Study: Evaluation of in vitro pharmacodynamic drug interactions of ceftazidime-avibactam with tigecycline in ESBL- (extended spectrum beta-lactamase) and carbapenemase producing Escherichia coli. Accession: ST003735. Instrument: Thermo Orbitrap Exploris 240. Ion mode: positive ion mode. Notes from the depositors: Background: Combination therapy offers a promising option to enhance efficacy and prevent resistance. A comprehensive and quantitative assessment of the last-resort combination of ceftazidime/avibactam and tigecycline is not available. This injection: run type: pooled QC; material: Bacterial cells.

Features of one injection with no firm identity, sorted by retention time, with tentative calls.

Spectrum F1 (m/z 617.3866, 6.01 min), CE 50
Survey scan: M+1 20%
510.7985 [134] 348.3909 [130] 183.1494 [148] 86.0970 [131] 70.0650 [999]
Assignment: Low-mass fragments fit 70.0650 C4H8N+. Possible markers: 70.0650 (proline immonium). Formula: undetermined. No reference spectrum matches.

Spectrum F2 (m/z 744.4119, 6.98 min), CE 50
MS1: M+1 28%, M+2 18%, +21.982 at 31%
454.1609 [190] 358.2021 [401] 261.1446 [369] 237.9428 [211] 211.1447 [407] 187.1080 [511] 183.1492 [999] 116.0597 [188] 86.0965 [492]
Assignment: Low-mass fragments fit 86.0965 C5H12N+. Possible markers: 86.0965 (leucine or isoleucine immonium). Formula: undetermined. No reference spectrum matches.

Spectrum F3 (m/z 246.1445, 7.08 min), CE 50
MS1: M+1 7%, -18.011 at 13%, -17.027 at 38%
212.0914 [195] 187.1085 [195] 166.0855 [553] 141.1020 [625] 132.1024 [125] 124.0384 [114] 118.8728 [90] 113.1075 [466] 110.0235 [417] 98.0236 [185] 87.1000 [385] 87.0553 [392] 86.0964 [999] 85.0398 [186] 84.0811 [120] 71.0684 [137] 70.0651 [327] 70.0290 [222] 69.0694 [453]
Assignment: [M+H]+ of C10H19N3O4; a weak lead is Asn-Leu, CC(C)CC(NC(=O)C(N)CC(N)=O)C(=O)O or something close to it. Confidence 0.60.
Candidates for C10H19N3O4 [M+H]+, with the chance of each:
  Asn-Leu, CC(C)CC(NC(=O)C(N)CC(N)=O)C(=O)O: 60%
  Asparaginyl-Isoleucine, CCC(C)C(NC(=O)C(N)CC(N)=O)C(=O)O: 4%
  something else: 36%
Assigned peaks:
  187.1085 C8H15N2O3+ (C2H5NO lost)
  166.0855 C9H12NO2+ (CH8N2O2 lost)
  141.1020 C7H13N2O+
  132.1024 C6H14NO2+
  124.0384 C6H6NO2+
  113.1075 C6H13N2+
  110.0235 C5H4NO2+
  98.0236 C4H4NO2+
  87.0553 C3H7N2O+
  86.0964 C5H12N+
  85.0398 C3H5N2O+
  84.0811 C5H10N+
  70.0651 C4H8N+
  70.0290 C3H4NO+
  69.0694 C5H9+
